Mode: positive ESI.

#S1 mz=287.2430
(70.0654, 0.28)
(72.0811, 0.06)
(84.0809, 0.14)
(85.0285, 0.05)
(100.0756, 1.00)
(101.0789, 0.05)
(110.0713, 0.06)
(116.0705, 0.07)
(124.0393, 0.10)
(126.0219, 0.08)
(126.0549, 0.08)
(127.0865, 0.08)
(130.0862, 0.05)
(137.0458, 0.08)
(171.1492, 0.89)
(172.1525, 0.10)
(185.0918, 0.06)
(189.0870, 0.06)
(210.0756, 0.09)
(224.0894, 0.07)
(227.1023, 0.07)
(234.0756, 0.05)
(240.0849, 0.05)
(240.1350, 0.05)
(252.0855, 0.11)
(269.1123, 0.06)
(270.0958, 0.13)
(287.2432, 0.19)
Likely N1,N12-Diacetylspermine, CC(=O)NCCCNCCCCNCCCNC(C)=O (C14H30N4O2, [M+H]+). Elutes at 0.3 min.
Ranked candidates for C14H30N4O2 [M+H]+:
  70% N1,N12-Diacetylspermine, CC(=O)NCCCNCCCCNCCCNC(C)=O
  30% not listed
Peak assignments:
  287.2432 precursor
  171.1492 C9H19N2O+ (piece *CCCCNCCCNC(C)=O)
  130.0862 C6H12NO2+
  127.0865 C6H11N2O+
  126.0549 C6H8NO2+
  124.0393 C6H6NO2+
  116.0705 C5H10NO2+
  110.0713 C5H8N3+
  100.0756 C5H10NO+ (piece *CCCNC(C)=O)
  85.0285 C4H5O2+
  84.0809 C5H10N+
  72.0811 C4H10N+
  70.0654 C4H8N+

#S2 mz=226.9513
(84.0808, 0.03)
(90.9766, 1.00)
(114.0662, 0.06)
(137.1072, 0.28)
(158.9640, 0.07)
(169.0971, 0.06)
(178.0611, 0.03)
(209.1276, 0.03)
Probably not a sample metabolite as such: salt cluster ion, C3HO4F3Na3+. Elutes at 0.3 min.

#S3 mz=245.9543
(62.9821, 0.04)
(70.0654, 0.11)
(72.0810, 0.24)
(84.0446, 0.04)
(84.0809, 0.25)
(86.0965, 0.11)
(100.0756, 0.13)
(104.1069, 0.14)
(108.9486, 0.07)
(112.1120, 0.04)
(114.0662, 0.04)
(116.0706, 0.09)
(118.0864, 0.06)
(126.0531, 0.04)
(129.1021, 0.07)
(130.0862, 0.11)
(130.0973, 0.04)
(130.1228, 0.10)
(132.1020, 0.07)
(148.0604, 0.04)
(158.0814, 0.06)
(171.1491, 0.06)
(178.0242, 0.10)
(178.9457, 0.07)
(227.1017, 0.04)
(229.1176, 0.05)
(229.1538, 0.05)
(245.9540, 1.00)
No confident formula. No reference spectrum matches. Elutes at 0.3 min.

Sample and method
Sample origin: Mus musculus
Mass spectrometer: Q Exactive
Preparation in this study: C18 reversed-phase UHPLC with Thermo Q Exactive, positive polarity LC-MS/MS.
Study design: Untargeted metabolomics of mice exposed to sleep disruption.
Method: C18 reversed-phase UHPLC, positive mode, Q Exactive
Treatment: sleep disruption (group not specified)
Strain: C57BL/6N
Title: ONR MouseStudy
